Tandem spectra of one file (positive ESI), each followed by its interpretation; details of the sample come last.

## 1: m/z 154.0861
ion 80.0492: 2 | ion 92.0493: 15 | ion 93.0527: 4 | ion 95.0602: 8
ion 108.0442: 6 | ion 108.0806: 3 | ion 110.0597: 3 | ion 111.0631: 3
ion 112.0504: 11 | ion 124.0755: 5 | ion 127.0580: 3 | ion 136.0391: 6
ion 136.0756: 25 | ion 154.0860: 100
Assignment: Ion C8H12NO2+, likely [M+H]+ of C8H11NO2; structure open. Elutes at 1.1 min.
Assigned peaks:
- 154.0860 C8H12NO2+ precursor
- 136.0756 C8H10NO+ (H2O lost)
- 124.0755 C7H10NO+ (CH2O lost)
- 110.0597 C6H8NO+ (C2H4O lost)
- 108.0806 C7H10N+ (CH2O2 lost)
- 108.0442 C6H6NO+ (C2H6O lost)
- 92.0493 C6H6N+ (C2H6O2 lost)
- 80.0492 C5H6N+ (C3H6O2 lost)
Possible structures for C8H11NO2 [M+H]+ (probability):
- 4-Deoxypyridoxine, Cc1ncc(CO)c(C)c1O (32%)
- something else (68%)

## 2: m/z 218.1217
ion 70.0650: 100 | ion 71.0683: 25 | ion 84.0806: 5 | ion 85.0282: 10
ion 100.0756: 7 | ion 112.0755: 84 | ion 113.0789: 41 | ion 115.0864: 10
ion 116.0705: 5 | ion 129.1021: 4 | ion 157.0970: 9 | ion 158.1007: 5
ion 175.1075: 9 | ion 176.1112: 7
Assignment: Likely 2,5-Bis(acetylamino)pentanoic acid, CC(=O)NCCCC(NC(C)=O)C(=O)O (C9H16N2O4, [M+H]+). Likely class: Carboxylic acids and derivatives. What was isolated is the M+1 isotope of that ion. Elutes at 1.2 min.

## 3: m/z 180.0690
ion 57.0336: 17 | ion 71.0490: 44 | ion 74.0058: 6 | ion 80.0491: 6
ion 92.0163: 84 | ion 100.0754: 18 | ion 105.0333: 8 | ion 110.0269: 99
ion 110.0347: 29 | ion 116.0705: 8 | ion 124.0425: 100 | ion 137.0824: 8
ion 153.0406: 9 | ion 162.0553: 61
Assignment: Ranked ion formulas (unconfirmed): C6H14NO3S+, score 0.64. If right, neutral C6H13NO3S, [M+H]+. If C6H14NO3S+: fragment formulas: 124.0425 C3H10NO2S+, 116.0705 C5H10NO2+, 110.0269 C2H8NO2S+, 100.0754 C5H10NO+, 92.0163 C2H6NOS+, 80.0491 C5H6N+, 74.0058 C2H4NS+, 71.0490 C4H7O+, 57.0336 C3H5O+. Elutes at 1.4 min.

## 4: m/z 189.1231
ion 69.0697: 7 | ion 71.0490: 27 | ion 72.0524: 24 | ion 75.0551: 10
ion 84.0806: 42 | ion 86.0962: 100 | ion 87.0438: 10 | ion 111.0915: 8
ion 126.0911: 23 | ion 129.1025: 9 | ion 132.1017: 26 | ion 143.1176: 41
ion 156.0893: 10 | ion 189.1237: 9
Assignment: [M+H]+ of C8H16N2O3; a weak lead is Gly-Ile, CCC(C)C(NC(=O)CN)C(=O)O or something close to it. Likely class: Carboxylic acids and derivatives. Elutes at 1.9 min.
Assigned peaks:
- 189.1237 C8H17N2O3+ precursor
- 143.1176 C7H15N2O+ (CH2O2 lost)
- 132.1017 C6H14NO2+ (C2H3NO lost)
- 129.1025 C6H13N2O+ (C2H4O2 lost)
- 126.0911 C7H12NO+ (CH5NO2 lost)
- 111.0915 C6H11N2+ (C2H6O3 lost)
- 87.0438 C4H7O2+
- 86.0962 C5H12N+
- 84.0806 C5H10N+
- 75.0551 C2H7N2O+
- 71.0490 C4H7O+
- 69.0697 C5H9+
Possible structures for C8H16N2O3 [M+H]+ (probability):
- Gly-Ile, CCC(C)C(NC(=O)CN)C(=O)O (54%)
- Gly-Leu, CC(C)CC(NC(=O)CN)C(=O)O (6%)
- something else (40%)

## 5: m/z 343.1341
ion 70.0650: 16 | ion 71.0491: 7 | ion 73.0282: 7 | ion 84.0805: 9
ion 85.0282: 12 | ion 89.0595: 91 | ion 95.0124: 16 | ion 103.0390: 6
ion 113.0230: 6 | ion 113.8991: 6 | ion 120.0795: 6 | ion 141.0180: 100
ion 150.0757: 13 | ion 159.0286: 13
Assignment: Low-mass fragments fit 141.0180 C6H5O4+, 113.0230 C5H5O3+, 103.0390 C4H7O3+, 95.0124 C5H3O2+, 89.0595 C4H9O2+, 85.0282 C4H5O2+, 84.0805 C5H10N+, 73.0282 C3H5O2+, 71.0491 C4H7O+, 70.0650 C4H8N+. Commonly read as 89.0595 (polyethylene glycol unit), 70.0650 (proline immonium), though other structures fit. Elutes at 2.1 min.

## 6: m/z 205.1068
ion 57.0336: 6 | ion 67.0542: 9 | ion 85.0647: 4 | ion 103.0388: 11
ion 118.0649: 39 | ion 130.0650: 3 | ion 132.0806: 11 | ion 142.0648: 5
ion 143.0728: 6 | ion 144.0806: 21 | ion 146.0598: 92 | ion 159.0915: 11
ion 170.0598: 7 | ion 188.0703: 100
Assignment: Tentative composition C9H17O5+. Another ion of the same compound would help confirm this. Much of the strong signal is not assigned to this ion. Elutes at 3.0 min.

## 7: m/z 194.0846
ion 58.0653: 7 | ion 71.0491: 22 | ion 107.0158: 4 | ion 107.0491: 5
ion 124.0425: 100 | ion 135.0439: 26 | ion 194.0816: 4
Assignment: Ranked ion formulas (unconfirmed): C7H16NO3S+, score 0.69. If right, neutral C7H15NO3S, [M+H]+. If C7H16NO3S+: fragments: 124.0425 C3H10NO2S+, 107.0491 C7H7O+, 71.0491 C4H7O+, 58.0653 C3H8N+. Elutes at 3.0 min.

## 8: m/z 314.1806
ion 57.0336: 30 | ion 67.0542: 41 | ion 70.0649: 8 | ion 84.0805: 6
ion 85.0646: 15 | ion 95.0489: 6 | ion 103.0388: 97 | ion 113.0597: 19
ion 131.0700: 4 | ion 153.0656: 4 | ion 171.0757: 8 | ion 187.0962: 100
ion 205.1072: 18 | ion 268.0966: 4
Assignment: Tentative composition C12H28NO8+. Another ion of the same compound would help confirm this. Elutes at 3.0 min.
Assigned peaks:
- 205.1072 C9H17O5+
- 187.0962 C9H15O4+
- 131.0700 C6H11O3+
- 113.0597 C6H9O2+
- 103.0388 C4H7O3+
- 95.0489 C6H7O+
- 85.0646 C5H9O+
- 84.0805 C5H10N+
- 70.0649 C4H8N+
- 67.0542 C5H7+
- 57.0336 C3H5O+

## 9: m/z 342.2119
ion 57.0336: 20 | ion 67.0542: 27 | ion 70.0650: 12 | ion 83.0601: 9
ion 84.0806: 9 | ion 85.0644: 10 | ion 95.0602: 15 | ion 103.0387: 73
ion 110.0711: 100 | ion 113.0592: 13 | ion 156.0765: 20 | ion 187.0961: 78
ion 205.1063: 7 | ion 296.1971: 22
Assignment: Low-mass fragments fit 156.0765 C6H10N3O2+, 113.0592 C6H9O2+, 110.0711 C5H8N3+, 103.0387 C4H7O3+, 95.0602 C5H7N2+, 85.0644 C5H9O+, 84.0806 C5H10N+, 83.0601 C4H7N2+, 70.0650 C4H8N+, 67.0542 C5H7+, 57.0336 C3H5O+. Commonly read as 110.0711 (histidine immonium), though other structures fit. Elutes at 3.1 min.

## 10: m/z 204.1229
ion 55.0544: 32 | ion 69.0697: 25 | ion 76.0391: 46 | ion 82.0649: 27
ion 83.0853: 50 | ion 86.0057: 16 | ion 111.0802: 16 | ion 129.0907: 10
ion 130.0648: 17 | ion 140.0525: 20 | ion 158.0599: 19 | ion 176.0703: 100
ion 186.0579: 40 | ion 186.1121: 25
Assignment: The ion is C9H18NO4+. Likely class: Carboxylic acids and derivatives. Elutes at 3.2 min.
Assigned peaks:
- 186.1121 C9H16NO3+ (H2O lost)
- 129.0907 C7H13O2+ (C2H5NO2 lost)
- 111.0802 C7H11O+ (C2H7NO3 lost)
- 83.0853 C6H11+
- 82.0649 C5H8N+
- 76.0391 C2H6NO2+
- 69.0697 C5H9+
- 55.0544 C4H7+

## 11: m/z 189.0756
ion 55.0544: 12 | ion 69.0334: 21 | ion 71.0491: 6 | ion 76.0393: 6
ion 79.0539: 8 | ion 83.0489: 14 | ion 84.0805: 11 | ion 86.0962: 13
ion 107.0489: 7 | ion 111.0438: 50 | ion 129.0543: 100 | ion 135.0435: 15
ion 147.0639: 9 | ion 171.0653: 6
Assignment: Losses from the precursor: 3 H2O to 135.0435, C2H4O2 to 129.0543. Low-mass fragments fit 129.0543 C6H9O3+, 111.0438 C6H7O2+, 84.0805 C5H10N+, 83.0489 C5H7O+, 79.0539 C6H7+, 71.0491 C4H7O+, 69.0334 C4H5O+, 55.0544 C4H7+. Elutes at 3.3 min.

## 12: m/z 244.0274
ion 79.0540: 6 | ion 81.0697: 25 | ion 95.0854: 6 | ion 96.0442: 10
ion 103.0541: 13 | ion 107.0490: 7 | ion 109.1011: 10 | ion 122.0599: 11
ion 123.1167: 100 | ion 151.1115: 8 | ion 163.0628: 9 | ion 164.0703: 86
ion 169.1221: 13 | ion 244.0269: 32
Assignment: Ion C9H10NO5S+, likely [M+H]+ of C9H9NO5S; structure open. Elutes at 3.8 min.
Assigned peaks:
- 244.0269 C9H10NO5S+ precursor
- 164.0703 C9H10NO2+ (SO3 lost)
- 122.0599 C7H8NO+
- 107.0490 C7H7O+
- 103.0541 C8H7+
- 96.0442 C5H6NO+
- 81.0697 C6H9+
- 79.0540 C6H7+
Possible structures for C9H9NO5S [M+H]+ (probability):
- O=C1CCc2cc(OS(=O)(=O)O)ccc2N1 (in silico) (16%)
- something else (84%)

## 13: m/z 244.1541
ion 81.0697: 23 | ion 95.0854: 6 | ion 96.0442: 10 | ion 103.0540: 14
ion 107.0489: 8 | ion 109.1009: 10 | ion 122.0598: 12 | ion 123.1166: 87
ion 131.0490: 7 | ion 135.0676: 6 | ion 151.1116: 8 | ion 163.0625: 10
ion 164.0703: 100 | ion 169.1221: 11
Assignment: Tentative composition C12H22NO4+. Elutes at 3.8 min.
Assigned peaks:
- 169.1221 C10H17O2+ (C2H5NO2 lost)
- 164.0703 C9H10NO2+ (C3H12O2 lost)
- 151.1116 C10H15O+ (C2H7NO3 lost)
- 131.0490 C9H7O+
- 123.1166 C9H15+
- 122.0598 C7H8NO+
- 109.1009 C8H13+
- 107.0489 C7H7O+
- 103.0540 C8H7+
- 96.0442 C5H6NO+
- 95.0854 C7H11+
- 81.0697 C6H9+

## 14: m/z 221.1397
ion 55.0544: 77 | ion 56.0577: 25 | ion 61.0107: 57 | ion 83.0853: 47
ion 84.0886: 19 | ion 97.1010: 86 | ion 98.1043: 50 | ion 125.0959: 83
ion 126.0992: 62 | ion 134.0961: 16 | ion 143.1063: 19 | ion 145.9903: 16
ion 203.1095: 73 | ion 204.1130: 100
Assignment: The ion is C10H22NO2S+. What was isolated is the M+1 isotope of that ion. Elutes at 4.5 min.

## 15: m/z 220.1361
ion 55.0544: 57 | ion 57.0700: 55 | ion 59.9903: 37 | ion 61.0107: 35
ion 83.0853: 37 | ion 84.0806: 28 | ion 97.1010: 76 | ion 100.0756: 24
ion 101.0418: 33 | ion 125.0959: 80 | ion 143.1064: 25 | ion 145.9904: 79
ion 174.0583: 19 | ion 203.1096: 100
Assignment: Tentative composition C10H22NO2S+. Elutes at 4.6 min.
Assigned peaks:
- 203.1096 C10H19O2S+ (NH3 lost)
- 143.1064 C8H15O2+ (C2H7NS lost)
- 125.0959 C8H13O+ (C2H9NOS lost)
- 101.0418 C5H9S+
- 100.0756 C5H10NO+
- 97.1010 C7H13+
- 84.0806 C5H10N+
- 83.0853 C6H11+
- 61.0107 C2H5S+
- 59.9903 CH2NS+
- 57.0700 C4H9+
- 55.0544 C4H7+

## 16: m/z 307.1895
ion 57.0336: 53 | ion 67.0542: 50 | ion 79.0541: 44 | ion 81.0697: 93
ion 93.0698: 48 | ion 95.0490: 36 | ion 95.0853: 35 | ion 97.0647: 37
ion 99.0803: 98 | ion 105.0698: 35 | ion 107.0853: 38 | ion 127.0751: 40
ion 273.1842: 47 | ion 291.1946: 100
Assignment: Low-mass fragments fit 127.0751 C7H11O2+, 107.0853 C8H11+, 105.0698 C8H9+, 99.0803 C6H11O+, 97.0647 C6H9O+, 95.0853 C7H11+, 95.0490 C6H7O+, 93.0698 C7H9+, 81.0697 C6H9+, 79.0541 C6H7+, 67.0542 C5H7+, 57.0336 C3H5O+. Elutes at 4.8 min.

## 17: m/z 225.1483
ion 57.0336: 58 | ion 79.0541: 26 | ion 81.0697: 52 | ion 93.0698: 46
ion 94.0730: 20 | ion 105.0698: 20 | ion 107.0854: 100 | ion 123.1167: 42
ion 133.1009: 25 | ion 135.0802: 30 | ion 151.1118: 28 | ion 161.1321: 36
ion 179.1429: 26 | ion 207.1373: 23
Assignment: The ion is C13H21O3+. A better scan would help confirm this. Elutes at 4.9 min.
Assigned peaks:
- 207.1373 C13H19O2+ (H2O lost)
- 179.1429 C12H19O+ (CH2O2 lost)
- 161.1321 C12H17+ (CH2O2 + H2O lost)
- 151.1118 C10H15O+ (C3H6O2 lost)
- 135.0802 C9H11O+ (C4H10O2 lost)
- 133.1009 C10H13+ (C3H8O3 lost)
- 123.1167 C9H15+
- 107.0854 C8H11+
- 105.0698 C8H9+
- 93.0698 C7H9+
- 81.0697 C6H9+
- 79.0541 C6H7+
- 57.0336 C3H5O+

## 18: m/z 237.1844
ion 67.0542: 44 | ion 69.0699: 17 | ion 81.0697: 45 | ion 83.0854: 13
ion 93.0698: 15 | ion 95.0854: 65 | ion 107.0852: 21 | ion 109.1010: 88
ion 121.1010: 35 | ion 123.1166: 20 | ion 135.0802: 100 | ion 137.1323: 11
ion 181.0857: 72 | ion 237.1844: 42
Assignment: Ion C15H25O2+, likely [M+H]+ of C15H24O2; structure open. Elutes at 5.9 min.
Assigned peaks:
- 237.1844 C15H25O2+ precursor
- 137.1323 C10H17+
- 135.0802 C9H11O+
- 123.1166 C9H15+
- 121.1010 C9H13+
- 109.1010 C8H13+
- 107.0852 C8H11+
- 95.0854 C7H11+
- 93.0698 C7H9+
- 83.0854 C6H11+
- 81.0697 C6H9+
- 69.0699 C5H9+
- 67.0542 C5H7+
Possible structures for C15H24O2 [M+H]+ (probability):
- farnesoic acid, CC(C)=CCCC(C)=CCCC(C)=CC(=O)O (9%)
- Sanghuanglin, C=C1CCCC(C)(C)C1CCC(C)=CC(=O)O (5%)
- something else (86%)

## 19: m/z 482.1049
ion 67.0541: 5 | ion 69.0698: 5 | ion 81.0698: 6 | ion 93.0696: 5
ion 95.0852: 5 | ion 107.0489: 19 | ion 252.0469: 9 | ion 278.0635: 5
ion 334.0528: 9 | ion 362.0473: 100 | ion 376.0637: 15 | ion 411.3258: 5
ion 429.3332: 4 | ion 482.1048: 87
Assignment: Low-mass fragments fit 107.0489 C7H7O+, 81.0698 C6H9+, 69.0698 C5H9+, 67.0541 C5H7+. Ranked ion formulas (unconfirmed): C17H25NO13P+, score 0.37; C28H20NO5S+, score 0.18; C22H21NNaO10+, score 0.16. Elutes at 6.7 min.

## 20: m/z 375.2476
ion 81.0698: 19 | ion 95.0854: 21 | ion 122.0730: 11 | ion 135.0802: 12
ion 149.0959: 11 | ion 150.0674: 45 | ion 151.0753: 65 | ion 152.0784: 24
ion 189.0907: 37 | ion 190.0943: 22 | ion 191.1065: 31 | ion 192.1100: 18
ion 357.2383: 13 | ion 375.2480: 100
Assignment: Losses from the precursor: H2O to 357.2383. Ranked ion formulas (unconfirmed): C18H35N2O6+, score 0.89. If right, neutral C18H34N2O6, [M+H]+. If C18H35N2O6+: fragment formulas: 357.2383 C18H33N2O5+, 191.1065 C12H15O2+, 189.0907 C12H13O2+, 151.0753 C9H11O2+, 149.0959 C10H13O+, 135.0802 C9H11O+, 95.0854 C7H11+, 81.0698 C6H9+. Elutes at 7.0 min.

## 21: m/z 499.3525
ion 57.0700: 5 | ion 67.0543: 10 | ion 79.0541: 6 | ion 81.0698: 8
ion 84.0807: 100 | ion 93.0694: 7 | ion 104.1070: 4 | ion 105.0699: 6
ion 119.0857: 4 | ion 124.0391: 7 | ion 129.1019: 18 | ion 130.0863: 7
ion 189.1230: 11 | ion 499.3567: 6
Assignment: Tentative composition C30H47N2O4+. Elutes at 7.4 min.
Assigned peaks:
- 499.3567 C30H47N2O4+ precursor
- 189.1230 C8H17N2O3+
- 130.0863 C6H12NO2+
- 129.1019 C6H13N2O+
- 124.0391 C6H6NO2+
- 105.0699 C8H9+
- 93.0694 C7H9+
- 84.0807 C5H10N+
- 81.0698 C6H9+
- 79.0541 C6H7+
- 67.0543 C5H7+
- 57.0700 C4H9+

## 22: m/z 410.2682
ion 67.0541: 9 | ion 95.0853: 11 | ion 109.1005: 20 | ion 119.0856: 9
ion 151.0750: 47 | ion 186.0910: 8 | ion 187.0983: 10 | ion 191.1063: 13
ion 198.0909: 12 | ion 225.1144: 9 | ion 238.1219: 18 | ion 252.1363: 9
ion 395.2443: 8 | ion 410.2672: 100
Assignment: Ranked ion formulas (unconfirmed): C26H36NO3+, score 0.90. If right, neutral C26H35NO3, [M+H]+. If C26H36NO3+: fragment formulas: 238.1219 C16H16NO+, 198.0909 C13H12NO+, 191.1063 C12H15O2+, 186.0910 C12H12NO+, 151.0750 C9H11O2+, 119.0856 C9H11+, 109.1005 C8H13+, 95.0853 C7H11+, 67.0541 C5H7+. Elutes at 8.1 min.

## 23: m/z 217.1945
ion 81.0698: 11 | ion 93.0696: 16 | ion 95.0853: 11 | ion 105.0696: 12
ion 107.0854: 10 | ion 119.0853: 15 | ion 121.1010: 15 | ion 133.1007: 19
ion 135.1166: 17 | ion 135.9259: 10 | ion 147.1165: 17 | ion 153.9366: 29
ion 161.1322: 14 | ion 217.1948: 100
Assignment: The ion is C16H25+. Elutes at 8.4 min.
Assigned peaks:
- 217.1948 C16H25+ precursor
- 161.1322 C12H17+ (C4H8 lost)
- 147.1165 C11H15+ (C5H10 lost)
- 135.1166 C10H15+ (C6H10 lost)
- 133.1007 C10H13+ (C6H12 lost)
- 121.1010 C9H13+ (C7H12 lost)
- 119.0853 C9H11+ (C7H14 lost)
- 107.0854 C8H11+
- 105.0696 C8H9+
- 95.0853 C7H11+
- 93.0696 C7H9+
- 81.0698 C6H9+

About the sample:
Species: Mus musculus
Acquired on: Q Exactive
Study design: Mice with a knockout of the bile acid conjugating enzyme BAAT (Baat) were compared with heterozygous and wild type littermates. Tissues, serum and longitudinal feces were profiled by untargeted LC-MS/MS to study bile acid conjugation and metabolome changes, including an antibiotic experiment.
Extract: 70% methanol
Genotype: wild type
Material: feces
Dataset: BAAT knockout mouse metabolome
MassIVE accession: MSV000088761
